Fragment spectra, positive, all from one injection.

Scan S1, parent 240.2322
[240.2319 10000] = C15H30NO+ precursor;
[105.0338 2554];
[57.0706 1074] = C4H9+;
[95.0859 798] = C7H11+;
[71.0860 690] = C5H11+;
[183.1741 622] = C12H23O+ loss of C3H7N;
[85.1015 567] = C6H13+;
[109.1014 428] = C8H13+;
[58.0658 379] = C3H8N+;
[83.0862 315] = C6H11+
Result: Likely formula C15H29NO ([M+H]+, ion C15H30NO+). Estimated probability 0.72. It comes off at 4.6 min.
Candidates for C15H29NO [M+H]+, with the chance of each: N-cyclopropyldodecanamide, CCCCCCCCCCCC(=O)NC1CC1: 53%; none of these: 47%

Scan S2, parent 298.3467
[298.3466 10000] = C20H44N+ precursor;
[218.2760 1396];
[74.0969 1185] = C4H12N+;
[57.0704 965] = C4H9+;
[71.0859 904] = C5H11+;
[186.2214 620] = C12H28N+;
[155.1432 561];
[158.1901 512] = C10H24N+;
[95.0857 456];
[85.1015 362] = C6H13+
Result: The ion is C20H44N+. Estimated probability 0.91. It comes off at 5.8 min.

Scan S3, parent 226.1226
[226.1222 10000] = C15H16NO+ precursor;
[105.0338 5703] = C7H5O+;
[211.0986 3660] = C14H13NO+•;
[134.0602 1522] = C8H8NO+ loss of C7H8;
[90.9768 1472];
[148.0754 901] = C9H10NO+ loss of C6H6;
[95.0859 573] = C7H11+;
[200.8534 539];
[190.0058 512];
[158.0641 486]
Result: Tentatively [4-(dimethylamino)phenyl]-phenylmethanone, CN(C)c1ccc(C(=O)c2ccccc2)cc1 (C15H15NO, [M+H]+). Class: Benzene and substituted derivatives. Estimated probability 0.69. It comes off at 5.3 min.
Candidates for C15H15NO [M+H]+, with the chance of each: [4-(dimethylamino)phenyl]-phenylmethanone, CN(C)c1ccc(C(=O)c2ccccc2)cc1: 69%; none of these: 31%

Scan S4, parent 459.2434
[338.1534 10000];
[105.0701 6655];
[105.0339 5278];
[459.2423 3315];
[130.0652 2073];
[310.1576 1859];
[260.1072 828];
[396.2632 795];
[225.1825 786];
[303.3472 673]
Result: Small ions: 130.0652 C9H8N+, 105.0701 C8H9+. Often a marker: 130.0652 (indole methylene); isomers are possible. It comes off at 5.4 min.

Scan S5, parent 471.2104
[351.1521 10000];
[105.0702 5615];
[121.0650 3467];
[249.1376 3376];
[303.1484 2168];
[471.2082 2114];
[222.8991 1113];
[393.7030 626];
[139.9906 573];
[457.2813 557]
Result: Small ions: 121.0650 C8H9O+, 105.0702 C8H9+. It comes off at 4.6 min.

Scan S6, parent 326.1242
[121.0650 10000] = C8H9O+;
[161.0453 4863] = C7H13S2+;
[189.0397 3286] = C8H13OS2+;
[101.0424 3035] = C5H9S+;
[138.0913 2603] = C8H12NO+;
[171.0295 1379] = C8H11S2+;
[127.0580 1177] = C7H11S+;
[74.0969 688] = C4H12N+;
[144.1446 580];
[260.1645 558] = C16H22NO2+ loss of H2S2
Result: Likely formula C16H23NO2S2 ([M+H]+, ion C16H24NO2S2+). Estimated probability 0.88. It comes off at 4.3 min.
Candidates for C16H23NO2S2 [M+H]+, with the chance of each: O=C(CCCCC1CCSS1)NCCc1ccc(O)cc1: 42%; O=C(CCCCC1CCSS1)NC(CO)c1ccccc1: 15%; 5-(1,2-dithiolan-3-yl)-N-(4-methoxybenzyl)pentanamide, COc1ccc(CNC(=O)CCCCC2CCSS2)cc1: 8%; none of these: 35%

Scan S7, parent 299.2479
[299.2480 10000] = C20H31N2+ precursor;
[105.0702 4070] = C8H9+;
[195.1859 320] = C12H23N2+;
[64.9074 265];
[52.9889 234]
Result: Likely formula C20H30N2 ([M+H]+, ion C20H31N2+). Estimated probability 0.71. It comes off at 5.1 min.

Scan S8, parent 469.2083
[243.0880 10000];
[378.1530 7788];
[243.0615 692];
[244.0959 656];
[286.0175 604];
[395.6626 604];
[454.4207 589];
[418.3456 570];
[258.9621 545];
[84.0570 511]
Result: Tentative formulas, best first: C24H29N4O6+ (score 0.23, explains 69%). It comes off at 3.7 min.

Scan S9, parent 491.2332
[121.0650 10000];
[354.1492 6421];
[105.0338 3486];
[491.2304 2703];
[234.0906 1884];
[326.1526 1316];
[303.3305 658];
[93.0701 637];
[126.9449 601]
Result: Small ions: 121.0650 C8H9O+, 93.0701 C7H9+. It comes off at 4.4 min.

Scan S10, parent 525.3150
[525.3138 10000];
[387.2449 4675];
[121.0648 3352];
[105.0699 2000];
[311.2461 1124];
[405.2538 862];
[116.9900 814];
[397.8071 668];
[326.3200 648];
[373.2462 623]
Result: Small ions: 121.0648 C8H9O+, 105.0699 C8H9+. It comes off at 5.2 min.

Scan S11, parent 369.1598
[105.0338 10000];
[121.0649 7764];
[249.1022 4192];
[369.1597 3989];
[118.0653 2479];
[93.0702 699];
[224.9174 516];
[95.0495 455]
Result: Tentative formulas, best first: C24H21N2O2+ (score 0.87, explains 86%). Top candidate: [M+H]+ of C24H20N2O2. If C24H21N2O2+: fragments: 249.1022 C16H13N2O+, 121.0649 C8H9O+, 118.0653 C8H8N+, 105.0338 C7H5O+, 95.0495 C6H7O+, 93.0702 C7H9+. It comes off at 3.8 min.

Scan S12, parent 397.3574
[397.3561 10000] = C27H45N2+ precursor;
[105.0701 2649] = C8H9+;
[303.3196 566];
[216.7521 225];
[79.0543 218] = C6H7+;
[179.8051 217];
[131.9393 216];
[55.9450 205]
Result: Best ion formula, uncertain: C27H45N2+. Estimated probability 0.74. It comes off at 6.4 min.

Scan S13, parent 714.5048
[120.9663 10000];
[164.0082 8091] = C2H8NNaO4P+;
[551.5029 3767];
[573.4861 3540] = C35H66NaO4+;
[57.0705 2502] = C4H9+;
[81.0701 1749] = C6H9+;
[95.0855 1621] = C7H11+;
[71.0859 1494] = C5H11+;
[83.0860 1138] = C6H11+;
[671.4601 1089]
Result: The ion is C37H74NNaO8P+. Class: Glycerophospholipids. Estimated probability 0.98. It comes off at 6.0 min.

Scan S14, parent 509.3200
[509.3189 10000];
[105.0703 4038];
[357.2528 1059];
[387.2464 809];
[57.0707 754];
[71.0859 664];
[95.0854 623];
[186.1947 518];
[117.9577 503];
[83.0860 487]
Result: Small ions: 105.0703 C8H9+, 95.0854 C7H11+, 83.0860 C6H11+, 71.0859 C5H11+. It comes off at 5.6 min.

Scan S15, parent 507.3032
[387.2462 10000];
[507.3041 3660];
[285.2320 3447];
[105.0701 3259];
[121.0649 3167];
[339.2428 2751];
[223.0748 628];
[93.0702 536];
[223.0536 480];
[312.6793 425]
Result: Small ions: 121.0649 C8H9O+, 105.0701 C8H9+, 93.0702 C7H9+. It comes off at 5.5 min.

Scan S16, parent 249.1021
[132.0444 10000] = C8H6NO+;
[249.1013 1715] = C16H13N2O+ precursor;
[221.1063 1022];
[105.0704 425] = C8H9+;
[80.9482 420]
Result: Likely formula C16H12N2O ([M+H]+, ion C16H13N2O+). Estimated probability 0.74. It comes off at 3.8 min.

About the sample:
Species: Escherichia coli
Instrument: Q Exactive HF
Preparation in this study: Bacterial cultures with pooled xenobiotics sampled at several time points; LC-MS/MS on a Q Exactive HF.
Sample metadata: method: Q Exactive HF; treatment: control (no xenobiotics); time: time point 8
Project: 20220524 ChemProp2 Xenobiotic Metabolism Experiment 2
